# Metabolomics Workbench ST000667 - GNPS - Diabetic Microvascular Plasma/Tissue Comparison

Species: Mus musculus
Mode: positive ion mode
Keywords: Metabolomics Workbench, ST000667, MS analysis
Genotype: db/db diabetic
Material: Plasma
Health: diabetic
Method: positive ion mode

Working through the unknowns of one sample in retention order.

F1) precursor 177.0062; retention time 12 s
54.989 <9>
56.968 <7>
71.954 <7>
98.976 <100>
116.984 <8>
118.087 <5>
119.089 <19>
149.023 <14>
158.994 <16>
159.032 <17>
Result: Likely metal adduct ion.

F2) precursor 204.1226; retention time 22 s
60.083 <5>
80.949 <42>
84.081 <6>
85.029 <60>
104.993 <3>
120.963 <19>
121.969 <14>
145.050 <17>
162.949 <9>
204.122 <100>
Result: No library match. No confident formula. Neutral losses: C3H9N to 145.050. Small ions: 85.029 C4H5O2+, 84.081 C5H10N+.

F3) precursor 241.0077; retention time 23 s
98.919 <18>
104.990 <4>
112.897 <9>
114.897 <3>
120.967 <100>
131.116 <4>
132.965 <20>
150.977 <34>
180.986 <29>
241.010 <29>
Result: Likely inorganic or metal-containing ion.

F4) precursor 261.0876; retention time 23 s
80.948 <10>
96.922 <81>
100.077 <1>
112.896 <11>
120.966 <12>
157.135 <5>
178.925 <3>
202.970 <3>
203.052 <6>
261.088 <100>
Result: Likely inorganic or metal-containing ion.

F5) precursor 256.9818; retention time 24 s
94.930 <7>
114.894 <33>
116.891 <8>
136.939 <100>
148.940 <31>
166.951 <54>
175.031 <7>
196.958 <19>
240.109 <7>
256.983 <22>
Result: Likely inorganic or metal-containing ion.

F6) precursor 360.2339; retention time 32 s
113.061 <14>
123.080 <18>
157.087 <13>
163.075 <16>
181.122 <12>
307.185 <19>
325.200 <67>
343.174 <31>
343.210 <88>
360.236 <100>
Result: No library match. No confident formula. Neutral losses: NH3 to 343.210. Small ions: 157.087 C8H13O3+, 113.061 C6H9O2+.

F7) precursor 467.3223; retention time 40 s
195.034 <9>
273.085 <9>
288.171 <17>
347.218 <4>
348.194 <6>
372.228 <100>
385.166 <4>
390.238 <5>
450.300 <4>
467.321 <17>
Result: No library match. Candidate ion formulas, none certain: C24H43N4O5+ (score 0.44, explains 51%).

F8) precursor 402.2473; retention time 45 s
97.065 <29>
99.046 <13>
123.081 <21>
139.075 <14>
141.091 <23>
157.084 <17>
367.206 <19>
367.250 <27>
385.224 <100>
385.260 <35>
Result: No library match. No confident formula. Neutral losses: NH3 to 385.224. Small ions: 123.081 C8H11O+, 97.065 C6H9O+.

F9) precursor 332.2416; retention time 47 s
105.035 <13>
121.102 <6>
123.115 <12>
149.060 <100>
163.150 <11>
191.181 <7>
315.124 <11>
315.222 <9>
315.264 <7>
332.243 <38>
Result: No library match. Candidate ion formulas, none certain: C17H34NO5+ (score 0.30, explains 47%). Small ions: 121.102 C9H13+.

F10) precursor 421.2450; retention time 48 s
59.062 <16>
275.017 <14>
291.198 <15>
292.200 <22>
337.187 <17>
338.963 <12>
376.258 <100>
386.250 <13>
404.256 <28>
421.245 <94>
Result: Tentative composition C21H33N4O5+. This ion alone may not settle the call.

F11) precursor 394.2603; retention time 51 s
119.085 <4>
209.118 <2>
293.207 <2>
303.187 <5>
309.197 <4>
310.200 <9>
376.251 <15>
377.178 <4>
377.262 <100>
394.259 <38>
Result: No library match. Candidate ion formulas, none certain: C19H40NO5S+ (score 0.32, explains 67%). Neutral losses: H2O to 376.251.

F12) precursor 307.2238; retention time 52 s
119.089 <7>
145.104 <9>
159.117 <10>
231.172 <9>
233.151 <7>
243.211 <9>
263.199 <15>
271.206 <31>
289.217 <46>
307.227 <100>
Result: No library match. No confident formula.

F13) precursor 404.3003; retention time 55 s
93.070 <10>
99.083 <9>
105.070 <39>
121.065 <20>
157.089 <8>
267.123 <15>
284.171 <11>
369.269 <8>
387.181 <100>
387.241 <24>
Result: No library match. No confident formula. Small ions: 105.070 C8H9+, 93.070 C7H9+.

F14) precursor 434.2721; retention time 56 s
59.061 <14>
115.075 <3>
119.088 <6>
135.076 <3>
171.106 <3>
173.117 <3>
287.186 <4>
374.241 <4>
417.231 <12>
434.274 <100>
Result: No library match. No confident formula. Small ions: 59.061 C2H7N2+.

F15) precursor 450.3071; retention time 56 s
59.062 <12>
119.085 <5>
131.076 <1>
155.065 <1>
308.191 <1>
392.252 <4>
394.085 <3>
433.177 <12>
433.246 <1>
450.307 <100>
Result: Tentative composition C23H40N5O4+. This ion alone may not settle the call.

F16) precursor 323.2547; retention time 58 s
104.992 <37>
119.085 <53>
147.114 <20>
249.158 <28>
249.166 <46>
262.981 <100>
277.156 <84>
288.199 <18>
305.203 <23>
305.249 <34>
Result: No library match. No confident formula.

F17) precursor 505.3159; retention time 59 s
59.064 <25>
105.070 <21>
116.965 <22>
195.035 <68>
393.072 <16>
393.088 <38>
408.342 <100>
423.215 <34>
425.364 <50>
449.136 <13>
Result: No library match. No confident formula. Neutral losses: SO3 to 425.364. Small ions: 105.070 C8H9+.

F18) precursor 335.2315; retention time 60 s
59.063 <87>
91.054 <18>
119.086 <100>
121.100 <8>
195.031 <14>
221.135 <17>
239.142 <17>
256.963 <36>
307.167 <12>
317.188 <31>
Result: Tentative composition C19H31N2O3+.

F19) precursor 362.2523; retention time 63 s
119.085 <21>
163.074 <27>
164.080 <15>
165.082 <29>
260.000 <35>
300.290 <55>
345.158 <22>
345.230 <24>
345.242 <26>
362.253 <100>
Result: Tentative composition C18H36NO6+. The call may need more than this one scan.

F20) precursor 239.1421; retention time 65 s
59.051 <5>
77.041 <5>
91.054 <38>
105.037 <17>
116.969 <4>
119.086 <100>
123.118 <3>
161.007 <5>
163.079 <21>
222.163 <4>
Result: Tentative composition C17H19O+.

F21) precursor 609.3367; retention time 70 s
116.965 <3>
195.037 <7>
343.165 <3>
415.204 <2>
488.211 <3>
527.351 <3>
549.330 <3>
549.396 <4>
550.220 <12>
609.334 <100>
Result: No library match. No confident formula.

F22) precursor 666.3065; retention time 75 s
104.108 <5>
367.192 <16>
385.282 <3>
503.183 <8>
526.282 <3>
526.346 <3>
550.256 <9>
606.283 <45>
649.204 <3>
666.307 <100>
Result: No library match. Candidate ion formulas, none certain: C40H44NO8+ (score 0.19, explains 86%). Small ions: 104.108 C5H14NO+.

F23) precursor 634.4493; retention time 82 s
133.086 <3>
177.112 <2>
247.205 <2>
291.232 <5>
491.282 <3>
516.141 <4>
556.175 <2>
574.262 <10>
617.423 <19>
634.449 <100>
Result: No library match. No confident formula. Neutral losses: NH3 to 617.423.

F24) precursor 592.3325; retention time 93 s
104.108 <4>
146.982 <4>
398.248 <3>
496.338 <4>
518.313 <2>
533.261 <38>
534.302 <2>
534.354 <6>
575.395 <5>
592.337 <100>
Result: Tentative composition C30H52NNaO7P+.

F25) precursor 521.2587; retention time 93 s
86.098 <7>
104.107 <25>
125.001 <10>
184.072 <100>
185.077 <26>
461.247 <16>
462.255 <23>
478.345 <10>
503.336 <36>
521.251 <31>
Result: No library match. No confident formula. Small ions: 104.107 C5H14NO+, 86.098 C5H12N+. Commonly read as 104.107 (choline), though other structures fit.

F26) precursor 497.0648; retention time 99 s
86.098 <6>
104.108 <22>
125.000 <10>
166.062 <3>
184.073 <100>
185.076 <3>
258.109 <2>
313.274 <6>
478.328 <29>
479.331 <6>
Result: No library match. No confident formula. Small ions: 104.108 C5H14NO+, 86.098 C5H12N+. Commonly read as 104.108 (choline), though other structures fit.

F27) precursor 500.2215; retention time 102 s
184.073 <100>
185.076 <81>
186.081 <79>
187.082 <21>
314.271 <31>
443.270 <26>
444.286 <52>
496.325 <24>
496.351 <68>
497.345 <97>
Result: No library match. No confident formula.

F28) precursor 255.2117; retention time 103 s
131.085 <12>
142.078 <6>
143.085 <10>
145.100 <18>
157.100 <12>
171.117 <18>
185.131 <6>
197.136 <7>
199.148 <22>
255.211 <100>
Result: Tentative composition C19H27+. The call may need more than this one scan.

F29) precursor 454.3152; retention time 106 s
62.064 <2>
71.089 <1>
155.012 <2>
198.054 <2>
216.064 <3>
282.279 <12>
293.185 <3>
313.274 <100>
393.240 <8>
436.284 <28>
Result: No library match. Candidate ion formulas, none certain: C25H44NO6+ (score 0.59, explains 77%).

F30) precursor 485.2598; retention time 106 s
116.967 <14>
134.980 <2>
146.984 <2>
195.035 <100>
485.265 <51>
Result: Tentative composition C23H43NaO7P+. This ion alone may not settle the call.

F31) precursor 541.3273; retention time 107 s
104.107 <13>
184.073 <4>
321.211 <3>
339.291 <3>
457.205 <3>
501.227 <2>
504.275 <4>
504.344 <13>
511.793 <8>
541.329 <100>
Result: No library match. No confident formula. Small ions: 104.107 C5H14NO+. Commonly read as 104.107 (choline), though other structures fit.

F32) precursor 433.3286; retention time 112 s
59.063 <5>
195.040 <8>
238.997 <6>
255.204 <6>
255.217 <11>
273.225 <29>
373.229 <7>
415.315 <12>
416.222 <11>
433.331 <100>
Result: Tentative composition C27H45O4+.

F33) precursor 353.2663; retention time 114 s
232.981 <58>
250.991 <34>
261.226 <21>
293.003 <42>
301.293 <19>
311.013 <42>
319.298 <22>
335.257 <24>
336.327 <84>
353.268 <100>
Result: Tentative composition C21H37O4+. A better scan would help confirm this. Much of the strong signal is not assigned to this ion.

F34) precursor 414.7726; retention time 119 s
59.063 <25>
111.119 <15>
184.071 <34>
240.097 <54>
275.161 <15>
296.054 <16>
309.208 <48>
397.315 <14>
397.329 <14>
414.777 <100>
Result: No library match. No confident formula.
